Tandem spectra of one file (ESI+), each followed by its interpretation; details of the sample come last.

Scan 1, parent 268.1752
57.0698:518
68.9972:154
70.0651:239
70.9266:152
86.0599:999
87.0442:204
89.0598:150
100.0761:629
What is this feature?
The ion is C11H26NO6+. This scan alone may not settle the call. Confidence 0.96. Retention 55 s. Energy setting: 50.
Peak formulas, by exact mass: 57.0698: C4H9+ | 68.9972: C3HO2+ loss of C8H25NO4 | 87.0442: C4H7O2+ loss of C7H19NO4 | 89.0598: C4H9O2+ loss of C7H17NO4

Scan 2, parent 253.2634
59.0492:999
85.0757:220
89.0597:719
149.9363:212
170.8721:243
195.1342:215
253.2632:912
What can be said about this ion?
No formula scored well. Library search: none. The spectrum may be mixed. Retention 55 s. Energy setting: 50.

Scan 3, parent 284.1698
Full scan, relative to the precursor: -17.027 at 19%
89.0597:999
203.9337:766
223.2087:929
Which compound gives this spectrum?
The ion is C11H26NO7+. This scan alone may not settle the call. Retention 54 s. Energy setting: 50.

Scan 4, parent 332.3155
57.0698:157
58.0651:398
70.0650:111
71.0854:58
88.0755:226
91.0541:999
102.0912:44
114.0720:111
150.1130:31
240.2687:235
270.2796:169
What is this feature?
Ion formula probably C19H42NO3+. Confidence 0.80. The spectrum may be mixed. Retention 54 s. Energy setting: 50.
Peak formulas, by exact mass: 57.0698: C4H9+ | 58.0651: C3H8N+ | 70.0650: C4H8N+ | 71.0854: C5H11+ | 88.0755: C4H10NO+ | 91.0541: C7H7+ | 102.0912: C5H12NO+ | 240.2687: C16H34N+ loss of C3H8O3 | 270.2796: C17H36NO+ loss of C2H6O2

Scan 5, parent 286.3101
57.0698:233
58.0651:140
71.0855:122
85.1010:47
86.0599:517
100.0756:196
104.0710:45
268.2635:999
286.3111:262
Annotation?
Ion formula probably C18H40NO+. The call may need more than this one scan. The spectrum may be mixed. Retention 53 s. Energy setting: 50.

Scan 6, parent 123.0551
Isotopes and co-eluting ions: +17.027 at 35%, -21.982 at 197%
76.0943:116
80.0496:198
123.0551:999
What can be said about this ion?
Ion C6H7N2O+, likely [M+H]+ of C6H6N2O; structure open. This scan alone may not settle the call. Confidence 0.79. Retention 53 s. Energy setting: 50.
Peak formulas, by exact mass: 80.0496: C5H6N+ loss of HNCO | 123.0551: precursor
Chance of each structure for C6H6N2O [M+H]+: Nicotinamide, NC(=O)c1cccnc1 0.39 | Isonicotinamide, NC(=O)c1ccncc1 0.07 | 4H-pyrrolo[1,2-e][1,2,5]oxadiazine, C1=NOc2cccn2C1 0.06 | not listed 0.48

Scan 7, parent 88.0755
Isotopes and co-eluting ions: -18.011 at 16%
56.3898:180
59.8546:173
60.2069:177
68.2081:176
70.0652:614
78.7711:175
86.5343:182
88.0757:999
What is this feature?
The ion is C4H10NO+. This scan alone may not settle the call. Retention 53 s. Energy setting: 50.

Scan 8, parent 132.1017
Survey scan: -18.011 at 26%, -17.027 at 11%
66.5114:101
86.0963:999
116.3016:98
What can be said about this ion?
Ion C6H14NO2+, likely [M+H]+ of C6H13NO2; structure open. This scan alone may not settle the call. Confidence 0.80. Retention 53 s. Energy setting: 50.
Peak formulas, by exact mass: 86.0963: C5H12N+ loss of CH2O2
Chance of each structure for C6H13NO2 [M+H]+: Isoleucine, CCC(C)C(N)C(=O)O 0.30 | Leucine, CC(C)CC(N)C(=O)O 0.04 | not listed 0.66

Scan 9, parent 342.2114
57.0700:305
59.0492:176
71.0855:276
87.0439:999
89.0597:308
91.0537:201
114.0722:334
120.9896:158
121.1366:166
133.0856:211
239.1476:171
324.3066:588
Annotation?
Ion C14H32NO8+, likely [M+NH4]+ of C14H28O8; structure open. Confidence 0.74. Retention 54 s. Energy setting: 50.
Peak formulas, by exact mass: 57.0700: C4H9+ | 59.0492: C3H7O+ | 71.0855: C5H11+ | 87.0439: C4H7O2+ | 89.0597: C4H9O2+ | 91.0537: C7H7+ | 133.0856: C6H13O3+
Chance of each structure for C14H28O8 [M+NH4]+: formylmethyl hexaethylene glycol, O=CCOCCOCCOCCOCCOCCOCCO 0.46 | not listed 0.54

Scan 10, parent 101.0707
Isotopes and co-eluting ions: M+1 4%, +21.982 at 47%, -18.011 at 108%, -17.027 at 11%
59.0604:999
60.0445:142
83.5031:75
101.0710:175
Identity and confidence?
Ion C4H9N2O+, likely [M+H]+ of C4H8N2O; structure open. Likely class: Carboxylic acids and derivatives. Confidence 0.98. Retention 53 s. Energy setting: 50.
Peak formulas, by exact mass: 59.0604: C2H7N2+ loss of C2H2O | 60.0445: C2H6NO+ loss of C2H3N | 101.0710: precursor

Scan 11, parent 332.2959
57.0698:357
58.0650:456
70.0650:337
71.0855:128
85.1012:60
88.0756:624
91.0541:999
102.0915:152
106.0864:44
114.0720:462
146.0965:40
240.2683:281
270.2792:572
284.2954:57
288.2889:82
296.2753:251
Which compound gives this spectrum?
No formula scored well. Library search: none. The spectrum may be mixed. Retention 56 s. Energy setting: 50.

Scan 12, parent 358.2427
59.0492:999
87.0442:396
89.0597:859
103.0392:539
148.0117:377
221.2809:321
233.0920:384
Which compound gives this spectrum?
Tentatively COCCOCCOCCOCCOCCOCCOCCO (C15H32O8, [M+NH4]+). This scan alone may not settle the call. Confidence 0.58. Retention 55 s. Energy setting: 50.
Peak formulas, by exact mass: 59.0492: C3H7O+ | 87.0442: C4H7O2+ | 89.0597: C4H9O2+ | 103.0392: C4H7O3+
Chance of each structure for C15H32O8 [M+NH4]+: COCCOCCOCCOCCOCCOCCOCCO 0.58 | not listed 0.42

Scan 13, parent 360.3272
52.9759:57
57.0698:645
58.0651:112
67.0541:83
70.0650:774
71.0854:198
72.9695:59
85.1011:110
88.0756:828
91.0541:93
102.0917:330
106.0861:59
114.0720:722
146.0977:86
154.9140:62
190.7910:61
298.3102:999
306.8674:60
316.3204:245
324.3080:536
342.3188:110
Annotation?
No formula scored well. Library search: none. The spectrum may be mixed. Retention 56 s. Energy setting: 50.

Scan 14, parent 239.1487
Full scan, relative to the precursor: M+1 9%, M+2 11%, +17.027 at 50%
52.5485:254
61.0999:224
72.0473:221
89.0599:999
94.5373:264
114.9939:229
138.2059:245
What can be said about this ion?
The ion is C10H23O6+. Some main peaks are unassigned, so the spectrum may be mixed. Retention 53 s. Energy setting: 50.

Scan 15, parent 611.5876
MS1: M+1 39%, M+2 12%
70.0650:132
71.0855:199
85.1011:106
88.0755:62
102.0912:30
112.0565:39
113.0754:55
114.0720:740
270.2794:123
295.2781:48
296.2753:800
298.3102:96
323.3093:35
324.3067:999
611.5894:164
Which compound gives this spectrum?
No formula scored well. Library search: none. Retention 55 s. Energy setting: 50.

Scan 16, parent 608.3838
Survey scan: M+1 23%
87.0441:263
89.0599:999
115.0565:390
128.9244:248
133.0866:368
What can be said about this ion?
Tentatively HO-PEG13-OH, OCCOCCOCCOCCOCCOCCOCCOCCOCCOCCOCCOCCOCCO (C26H54O14, [M+NH4]+). Likely class: Organooxygen compounds. Confidence 0.65. Retention 56 s. Energy setting: 50.
Peak formulas, by exact mass: 87.0441: C4H7O2+ | 89.0599: C4H9O2+ | 133.0866: C6H13O3+
Chance of each structure for C26H54O14 [M+NH4]+: HO-PEG13-OH, OCCOCCOCCOCCOCCOCCOCCOCCOCCOCCOCCOCCOCCO 0.65 | not listed 0.35

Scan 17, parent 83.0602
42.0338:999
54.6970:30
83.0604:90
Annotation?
The ion is C4H7N2+. This scan alone may not settle the call. Confidence 0.98. Retention 55 s. Energy setting: 50.
Peak formulas, by exact mass: 42.0338: C2H4N+ loss of C2H3N | 83.0604: precursor

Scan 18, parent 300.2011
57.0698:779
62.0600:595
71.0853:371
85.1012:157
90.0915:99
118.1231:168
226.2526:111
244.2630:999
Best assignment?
The ion is C12H30NO7+. Likely class: Organooxygen compounds. This scan alone may not settle the call. Confidence 0.98. The spectrum may be mixed. Retention 52 s. Energy setting: 50.
Peak formulas, by exact mass: 57.0698: C4H9+ | 71.0853: C5H11+ | 85.1012: C6H13+

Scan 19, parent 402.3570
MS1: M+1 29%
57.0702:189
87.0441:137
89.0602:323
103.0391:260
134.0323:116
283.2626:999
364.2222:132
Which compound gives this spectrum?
Ion formula probably C23H48NO4+. Confidence 0.64. Retention 55 s. Energy setting: 50.
Peak formulas, by exact mass: 57.0702: C4H9+ | 87.0441: C4H7O2+ | 103.0391: C4H7O3+ | 283.2626: C18H35O2+ loss of C5H13NO2

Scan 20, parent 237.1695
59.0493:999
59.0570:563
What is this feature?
Ion C11H25O5+, likely [M+H]+ of C11H24O5; structure open. Likely class: Organooxygen compounds. This scan alone may not settle the call. Confidence 0.92. Retention 55 s. Energy setting: 50.
Peak formulas, by exact mass: 59.0493: C3H7O+ loss of C8H18O4

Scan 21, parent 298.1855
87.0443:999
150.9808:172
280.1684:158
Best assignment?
Ion C12H28NO7+, likely [M+NH4]+ of C12H24O7; structure open. This scan alone may not settle the call. Confidence 0.92. The spectrum may be mixed. Retention 54 s. Energy setting: 50.
Peak formulas, by exact mass: 87.0443: C4H7O2+
Chance of each structure for C12H24O7 [M+NH4]+: O=CCOCCOCCOCCOCCOCCO 0.17 | 1,4,7,10,13,16-hexaoxacyclooctadecan-2-ol, OC1COCCOCCOCCOCCOCCO1 0.06 | not listed 0.77

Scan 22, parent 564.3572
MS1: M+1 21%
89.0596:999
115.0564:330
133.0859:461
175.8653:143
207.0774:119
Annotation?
[M+NH4]+ of C24H50O13; a weak lead is dodecaethylene glycol, OCCOCCOCCOCCOCCOCCOCCOCCOCCOCCOCCOCCO or something close to it. Confidence 0.64. Retention 56 s. Energy setting: 50.
Peak formulas, by exact mass: 89.0596: C4H9O2+ | 133.0859: C6H13O3+
Chance of each structure for C24H50O13 [M+NH4]+: dodecaethylene glycol, OCCOCCOCCOCCOCCOCCOCCOCCOCCOCCOCCOCCO 0.41 | not listed 0.59

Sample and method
Instrument: Thermo Orbitrap Exploris 240
Run type: blank
Title: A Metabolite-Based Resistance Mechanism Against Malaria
